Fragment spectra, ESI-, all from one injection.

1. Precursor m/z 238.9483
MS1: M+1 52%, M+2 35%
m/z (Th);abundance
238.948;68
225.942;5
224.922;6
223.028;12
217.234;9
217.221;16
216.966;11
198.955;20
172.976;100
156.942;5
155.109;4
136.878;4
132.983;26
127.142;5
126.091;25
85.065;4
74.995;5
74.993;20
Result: Reads as inorganic or metal-containing ion. It comes off at 780 s. Collision energy 35.

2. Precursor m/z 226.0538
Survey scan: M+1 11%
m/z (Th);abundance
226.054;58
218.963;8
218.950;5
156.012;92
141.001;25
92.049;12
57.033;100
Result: Tentative composition C10H12NO3S-. The call may need more than this one scan. It comes off at 785 s. Collision energy 35.

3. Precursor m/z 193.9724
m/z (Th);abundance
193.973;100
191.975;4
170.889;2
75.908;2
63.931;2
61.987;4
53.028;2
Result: Reads as inorganic or metal-containing ion. It comes off at 785 s. Collision energy 35.

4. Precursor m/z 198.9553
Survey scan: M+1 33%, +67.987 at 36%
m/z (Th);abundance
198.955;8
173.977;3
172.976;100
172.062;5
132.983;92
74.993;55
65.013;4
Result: Reads as inorganic or metal-containing ion. It comes off at 790 s. Collision energy 35.

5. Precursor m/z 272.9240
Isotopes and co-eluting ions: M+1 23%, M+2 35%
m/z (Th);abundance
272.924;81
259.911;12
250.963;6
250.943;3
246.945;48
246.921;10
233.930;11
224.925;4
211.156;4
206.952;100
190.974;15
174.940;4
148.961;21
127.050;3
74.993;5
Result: Reads as inorganic or metal-containing ion. It comes off at 791 s. Collision energy 35.

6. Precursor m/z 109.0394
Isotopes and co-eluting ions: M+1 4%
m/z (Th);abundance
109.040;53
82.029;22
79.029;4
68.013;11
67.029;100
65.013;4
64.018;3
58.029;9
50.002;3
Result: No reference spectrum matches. Formula: undetermined. Losses from the precursor: HCN to 82.029, C2H2O to 67.029. It comes off at 791 s. Collision energy 35.

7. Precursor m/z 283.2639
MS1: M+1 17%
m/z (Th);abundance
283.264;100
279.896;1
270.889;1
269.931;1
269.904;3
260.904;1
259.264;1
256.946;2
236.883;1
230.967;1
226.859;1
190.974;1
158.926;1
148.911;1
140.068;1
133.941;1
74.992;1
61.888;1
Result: Tentative composition C18H35O2-. It comes off at 792 s. Collision energy 35.

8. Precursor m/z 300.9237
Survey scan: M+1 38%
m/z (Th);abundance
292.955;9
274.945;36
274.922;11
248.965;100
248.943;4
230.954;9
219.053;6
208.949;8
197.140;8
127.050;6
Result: Reads as inorganic or metal-containing ion. It comes off at 795 s. Collision energy 35.

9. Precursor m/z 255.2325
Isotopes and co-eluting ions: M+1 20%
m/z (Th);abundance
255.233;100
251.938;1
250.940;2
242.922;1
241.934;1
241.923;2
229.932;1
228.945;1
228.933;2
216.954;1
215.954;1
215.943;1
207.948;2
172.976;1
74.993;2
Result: The ion is C16H31O2-. It comes off at 796 s. Collision energy 35.

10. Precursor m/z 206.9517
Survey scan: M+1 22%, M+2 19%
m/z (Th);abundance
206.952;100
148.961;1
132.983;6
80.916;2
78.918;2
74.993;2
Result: Reads as inorganic or metal-containing ion. It comes off at 798 s. Collision energy 35.

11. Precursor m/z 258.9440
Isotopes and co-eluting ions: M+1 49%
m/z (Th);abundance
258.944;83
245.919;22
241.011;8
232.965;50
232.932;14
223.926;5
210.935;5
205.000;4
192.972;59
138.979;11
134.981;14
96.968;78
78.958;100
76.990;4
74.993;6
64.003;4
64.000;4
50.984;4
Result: Reads as inorganic or metal-containing ion. It comes off at 804 s. Collision energy 35.

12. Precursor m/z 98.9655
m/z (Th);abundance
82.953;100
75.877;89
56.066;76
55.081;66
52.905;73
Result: Reads as inorganic or metal-containing ion. It comes off at 808 s. Collision energy 35.

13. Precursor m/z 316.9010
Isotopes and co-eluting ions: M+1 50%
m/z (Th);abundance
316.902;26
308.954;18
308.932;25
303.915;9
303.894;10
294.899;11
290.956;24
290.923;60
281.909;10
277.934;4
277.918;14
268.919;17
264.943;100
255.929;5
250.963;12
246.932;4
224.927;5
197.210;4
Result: Reads as inorganic or metal-containing ion. It comes off at 810 s. Collision energy 35.

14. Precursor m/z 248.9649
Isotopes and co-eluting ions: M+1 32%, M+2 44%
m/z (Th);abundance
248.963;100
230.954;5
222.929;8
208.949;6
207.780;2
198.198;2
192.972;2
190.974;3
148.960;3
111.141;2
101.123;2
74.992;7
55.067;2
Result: Reads as inorganic or metal-containing ion. It comes off at 810 s. Collision energy 35.

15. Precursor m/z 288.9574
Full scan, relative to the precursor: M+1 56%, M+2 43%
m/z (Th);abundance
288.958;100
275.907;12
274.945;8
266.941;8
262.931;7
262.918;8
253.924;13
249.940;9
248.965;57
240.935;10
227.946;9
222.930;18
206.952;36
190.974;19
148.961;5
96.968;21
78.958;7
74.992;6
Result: Reads as inorganic or metal-containing ion. It comes off at 811 s. Collision energy 35.

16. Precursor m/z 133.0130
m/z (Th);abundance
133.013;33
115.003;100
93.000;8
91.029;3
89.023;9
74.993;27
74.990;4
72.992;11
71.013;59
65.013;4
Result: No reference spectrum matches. Formula: undetermined. Losses from the precursor: H2O to 115.003. The spectrum may be mixed. It comes off at 813 s. Collision energy 35.

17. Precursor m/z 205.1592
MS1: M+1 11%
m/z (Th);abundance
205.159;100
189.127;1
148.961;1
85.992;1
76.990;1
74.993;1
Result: Tentative composition C14H21O-. It comes off at 817 s. Collision energy 35.

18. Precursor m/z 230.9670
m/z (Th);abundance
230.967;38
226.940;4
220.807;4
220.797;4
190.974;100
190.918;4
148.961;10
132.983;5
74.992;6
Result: Reads as inorganic or metal-containing ion. It comes off at 820 s. Collision energy 35.

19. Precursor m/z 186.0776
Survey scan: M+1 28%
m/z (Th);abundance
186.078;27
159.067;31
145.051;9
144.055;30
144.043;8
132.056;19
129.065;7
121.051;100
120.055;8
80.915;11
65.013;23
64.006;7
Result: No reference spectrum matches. Formula: undetermined. Losses from the precursor: HCN to 159.067. Low-mass fragments fit 159.067 C7H11O4-, 145.051 C6H9O4-. It comes off at 822 s. Collision energy 35.

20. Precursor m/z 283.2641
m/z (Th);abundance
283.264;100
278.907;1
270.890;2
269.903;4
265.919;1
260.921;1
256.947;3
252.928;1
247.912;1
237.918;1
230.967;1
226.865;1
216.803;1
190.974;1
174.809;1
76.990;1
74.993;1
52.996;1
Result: Tentative composition C18H35O2-. It comes off at 823 s. Collision energy 35.

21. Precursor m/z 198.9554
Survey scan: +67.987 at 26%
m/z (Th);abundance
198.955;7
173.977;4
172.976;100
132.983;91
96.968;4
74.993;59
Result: Reads as inorganic or metal-containing ion. It comes off at 825 s. Collision energy 35.

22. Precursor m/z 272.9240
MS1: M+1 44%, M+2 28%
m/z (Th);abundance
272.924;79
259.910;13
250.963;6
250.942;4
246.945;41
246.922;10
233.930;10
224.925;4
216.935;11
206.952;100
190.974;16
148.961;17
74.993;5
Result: Reads as inorganic or metal-containing ion. It comes off at 826 s. Collision energy 35.

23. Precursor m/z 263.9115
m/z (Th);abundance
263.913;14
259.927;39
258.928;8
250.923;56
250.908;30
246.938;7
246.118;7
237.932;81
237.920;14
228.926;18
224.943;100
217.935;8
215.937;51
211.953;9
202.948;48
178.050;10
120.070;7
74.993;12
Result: Reads as inorganic or metal-containing ion. It comes off at 826 s. Collision energy 35.

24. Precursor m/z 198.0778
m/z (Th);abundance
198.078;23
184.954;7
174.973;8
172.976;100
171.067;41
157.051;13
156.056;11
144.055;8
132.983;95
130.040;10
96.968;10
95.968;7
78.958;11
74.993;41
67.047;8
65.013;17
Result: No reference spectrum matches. Formula: undetermined. Losses from the precursor: HCN to 171.067. Low-mass fragments fit 171.067 C8H11O4-, 157.051 C7H9O4-. It comes off at 827 s. Collision energy 35.

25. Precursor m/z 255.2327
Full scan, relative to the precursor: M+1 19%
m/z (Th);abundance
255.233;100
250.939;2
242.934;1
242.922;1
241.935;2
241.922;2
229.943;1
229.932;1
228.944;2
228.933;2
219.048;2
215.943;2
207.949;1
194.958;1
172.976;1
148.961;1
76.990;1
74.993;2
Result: The ion is C16H31O2-. It comes off at 830 s. Collision energy 35.

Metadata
Acquired on: Q Exactive
Time: 0 hours
Method: HILIC negative mode DDA
Dose: 90 nM
Latitude and longitude as deposited: 48.15 N, 123.01 W
Setting: Puget Sound seawater, 8 m depth, summer
Treatment: 13C7,15N-labelled homarine
Material: marine particulate matter on filter
Study: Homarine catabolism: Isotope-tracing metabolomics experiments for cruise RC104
